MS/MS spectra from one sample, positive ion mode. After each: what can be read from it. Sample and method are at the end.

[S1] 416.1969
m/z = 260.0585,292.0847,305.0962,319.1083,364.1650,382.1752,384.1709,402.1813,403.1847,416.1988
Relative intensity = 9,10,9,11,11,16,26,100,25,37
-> Reads as iron adduct ion (FeC18H36N2O5+). tR 3.5 min.

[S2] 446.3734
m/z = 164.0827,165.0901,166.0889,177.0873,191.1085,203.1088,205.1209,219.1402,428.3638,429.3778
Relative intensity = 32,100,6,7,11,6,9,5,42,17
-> Losses from the precursor: H2O to 428.3638. Candidate ion formulas, none certain: C27H48N3O2+ (score 0.86, explains 54%); C25H53NO3P+ (score 0.10, explains 64%). If right, neutral C27H47N3O2, [M+H]+. Under C27H48N3O2+: peaks explained: 428.3638 C27H46N3O+, 205.1209 C13H17O2+, 165.0901 C10H13O2+. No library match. tR 8.8 min.

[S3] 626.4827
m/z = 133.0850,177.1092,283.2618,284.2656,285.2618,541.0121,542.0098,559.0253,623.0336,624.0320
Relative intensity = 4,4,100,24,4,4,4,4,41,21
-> Tentatively CCCCCCCCCCCCCCCC(=O)OCCOCCOCCOCCOCCOCCOCCOCCO or a related isomer (C32H64O10, [M+NH4]+). This scan alone may not settle the call. tR 8.2 min.
Candidates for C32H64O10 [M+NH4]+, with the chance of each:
- CCCCCCCCCCCCCCCC(=O)OCCOCCOCCOCCOCCOCCOCCOCCO: 0.58
- none of these: 0.42
Annotated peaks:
- 133.0850 C6H13O3+
- 283.2618 C18H35O2+

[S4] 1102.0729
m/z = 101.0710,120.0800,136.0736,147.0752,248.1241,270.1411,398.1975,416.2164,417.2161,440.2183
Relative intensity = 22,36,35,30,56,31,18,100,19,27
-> By mass alone: 147.0752 C5H11N2O3+, 120.0800 C8H10N+, 101.0710 C4H9N2O+. No confident formula. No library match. tR 5.6 min.

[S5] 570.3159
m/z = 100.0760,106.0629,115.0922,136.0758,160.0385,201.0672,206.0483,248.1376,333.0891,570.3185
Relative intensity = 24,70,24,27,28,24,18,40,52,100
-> By mass alone: 136.0758 C8H10NO+, 100.0760 C5H10NO+. No confident formula. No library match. tR 3.3 min.

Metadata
Source: Homo sapiens
Acquired on: maXis
Sample metadata: material: plasma
Data set: S aureus infection biomarkers
Repository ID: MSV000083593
